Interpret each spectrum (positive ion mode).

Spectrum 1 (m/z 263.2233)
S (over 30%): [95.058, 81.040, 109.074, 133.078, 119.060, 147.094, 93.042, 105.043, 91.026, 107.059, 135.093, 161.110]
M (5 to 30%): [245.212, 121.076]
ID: Precursor loses H2O to 245.212. Best ion formula, uncertain: C14H31O4+. May be an in-source fragment. Some main peaks are unassigned, so the spectrum may be mixed. Observed at 361 s.

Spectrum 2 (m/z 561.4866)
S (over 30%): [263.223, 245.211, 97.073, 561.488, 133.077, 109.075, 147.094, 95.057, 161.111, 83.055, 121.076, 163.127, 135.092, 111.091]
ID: By mass alone: 121.076 C7H9N2+. Observed at 362 s.

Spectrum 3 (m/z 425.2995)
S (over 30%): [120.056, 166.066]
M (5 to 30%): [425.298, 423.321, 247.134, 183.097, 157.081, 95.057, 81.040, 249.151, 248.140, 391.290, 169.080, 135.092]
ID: By mass alone: 135.092 C8H11N2+, 120.056 C6H6N3+. Observed at 359 s.

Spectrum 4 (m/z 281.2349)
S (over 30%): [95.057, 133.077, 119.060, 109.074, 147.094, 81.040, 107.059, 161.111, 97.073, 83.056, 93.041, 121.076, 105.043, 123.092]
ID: By mass alone: 123.092 C7H11N2+, 121.076 C7H9N2+. Observed at 360 s.

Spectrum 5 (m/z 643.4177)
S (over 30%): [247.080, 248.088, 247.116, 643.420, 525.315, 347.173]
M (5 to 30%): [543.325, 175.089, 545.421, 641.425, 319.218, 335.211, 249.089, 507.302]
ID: No confident match or formula. Observed at 368 s.

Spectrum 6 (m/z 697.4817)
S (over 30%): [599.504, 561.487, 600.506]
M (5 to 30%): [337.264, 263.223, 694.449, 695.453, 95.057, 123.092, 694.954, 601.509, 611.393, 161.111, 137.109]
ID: Precursor loses H3PO4 to 599.504. C39H70O8P+; most likely C39H69O8P as [M+H]+. No structure assigned. Estimated probability 0.90. Observed at 372 s.

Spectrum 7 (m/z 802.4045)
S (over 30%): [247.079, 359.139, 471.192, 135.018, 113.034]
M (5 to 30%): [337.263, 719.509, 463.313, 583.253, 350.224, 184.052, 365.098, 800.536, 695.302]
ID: By mass alone: 113.034 C4H5N2O2+. Observed at 364 s.

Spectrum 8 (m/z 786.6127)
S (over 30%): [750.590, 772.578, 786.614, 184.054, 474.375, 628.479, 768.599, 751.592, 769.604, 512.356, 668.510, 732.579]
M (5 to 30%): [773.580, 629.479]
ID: Precursor loses H2O to 768.599, 2 H2O to 750.590, 3 H2O to 732.579. Observed at 358 s.

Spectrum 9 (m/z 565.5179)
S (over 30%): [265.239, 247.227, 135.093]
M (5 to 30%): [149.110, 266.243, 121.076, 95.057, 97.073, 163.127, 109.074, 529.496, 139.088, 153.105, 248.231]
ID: Precursor loses 2 H2O to 529.496. By mass alone: 121.076 C7H9N2+. Observed at 378 s.

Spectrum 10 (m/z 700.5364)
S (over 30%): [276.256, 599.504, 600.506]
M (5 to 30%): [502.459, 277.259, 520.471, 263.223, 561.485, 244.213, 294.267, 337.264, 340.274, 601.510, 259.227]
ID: Precursor loses C6H12O6 to 520.471. Best ion formula, uncertain: C39H74NO9+. Observed at 402 s.

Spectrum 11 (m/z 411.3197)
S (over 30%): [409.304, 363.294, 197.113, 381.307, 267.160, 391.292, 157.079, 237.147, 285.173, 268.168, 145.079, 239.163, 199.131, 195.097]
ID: Precursor loses CH2O to 381.307. Observed at 355 s.

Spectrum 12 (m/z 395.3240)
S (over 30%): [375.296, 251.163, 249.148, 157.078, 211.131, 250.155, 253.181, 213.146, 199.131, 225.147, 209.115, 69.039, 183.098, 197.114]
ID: Unknown. Observed at 393 s.

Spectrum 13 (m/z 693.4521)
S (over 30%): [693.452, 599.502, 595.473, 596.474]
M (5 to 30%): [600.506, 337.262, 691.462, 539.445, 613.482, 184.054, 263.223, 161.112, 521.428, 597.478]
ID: Precursor loses HPO3 to 613.482, H3PO4 to 595.473. Best ion formula, uncertain: C39H66O8P+. This scan alone may not settle the call. Observed at 358 s.

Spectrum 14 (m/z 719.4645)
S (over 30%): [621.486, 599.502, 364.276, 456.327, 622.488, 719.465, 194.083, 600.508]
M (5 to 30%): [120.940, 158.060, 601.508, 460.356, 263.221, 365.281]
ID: Precursor loses H3PO4 to 621.486. Best ion formula, uncertain: C39H69NaO8P+. Estimated probability 0.51. Observed at 390 s.

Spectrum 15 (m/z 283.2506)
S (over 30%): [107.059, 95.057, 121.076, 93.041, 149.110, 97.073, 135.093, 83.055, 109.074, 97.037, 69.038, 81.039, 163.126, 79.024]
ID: No confident match or formula. Observed at 378 s.

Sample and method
Species: Cortinarius californicus
Mass spectrometer: impact HD
Run details: setting: wild collected, mushroom festival, rural; extract: methanol; material: mushroom fruiting body tissue
Data set: Mount Pisgah Mushrooms 2019 Samples
Accession: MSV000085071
